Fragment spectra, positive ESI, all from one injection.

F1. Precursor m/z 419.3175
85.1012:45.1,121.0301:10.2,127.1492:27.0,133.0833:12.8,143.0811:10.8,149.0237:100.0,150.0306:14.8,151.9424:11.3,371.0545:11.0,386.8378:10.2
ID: Likely formula C26H42O4 ([M+H]+, ion C26H43O4+). Class: Benzene and substituted derivatives. It comes off at 8.5 min.
Structure candidates for C26H42O4 [M+H]+, most likely first: Diisononyl phthalate, CC(C)CCCCCCOC(=O)c1ccccc1C(=O)OCCCCCCC(C)C (9%) | Bis(3,5,5-trimethylhexyl) phthalate, CC(CCOC(=O)c1ccccc1C(=O)OCCC(C)CC(C)(C)C)CC(C)(C)C (3%) | not listed (88%)
Assigned peaks: 150.0306 C8H6O3+• | 149.0237 C8H5O3+ | 127.1492 C9H19+ | 85.1012 C6H13+

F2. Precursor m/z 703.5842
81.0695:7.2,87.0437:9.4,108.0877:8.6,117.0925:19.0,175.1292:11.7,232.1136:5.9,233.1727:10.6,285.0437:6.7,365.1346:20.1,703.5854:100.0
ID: Best ion formula, uncertain: C42H80NaO6+. This ion alone may not settle the call. It comes off at 9.4 min.

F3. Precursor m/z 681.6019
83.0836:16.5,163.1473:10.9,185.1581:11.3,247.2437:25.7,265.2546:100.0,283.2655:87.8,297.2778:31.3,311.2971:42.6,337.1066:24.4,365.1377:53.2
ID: Best ion formula, uncertain: C42H81O6+. It comes off at 9.4 min.
Assigned peaks: 311.2971 C20H39O2+ | 297.2778 C19H37O2+ | 283.2655 C18H35O2+ | 265.2546 C18H33O+ | 247.2437 C18H31+ | 163.1473 C12H19+

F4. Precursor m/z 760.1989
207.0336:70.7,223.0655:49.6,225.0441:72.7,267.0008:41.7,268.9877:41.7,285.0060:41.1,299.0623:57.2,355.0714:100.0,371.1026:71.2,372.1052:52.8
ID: Reads as siloxane background ion. This scan alone may not settle the call. It comes off at 9.8 min.

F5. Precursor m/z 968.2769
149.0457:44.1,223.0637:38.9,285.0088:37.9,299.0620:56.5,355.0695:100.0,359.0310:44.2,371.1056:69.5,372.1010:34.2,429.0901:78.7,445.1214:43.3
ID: Reads as siloxane background ion. It comes off at 9.9 min.

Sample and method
Instrument: maXis
Sample metadata: run type: blank
Dataset: CMI - UVA Fecal Metabolomics 10.11.2018
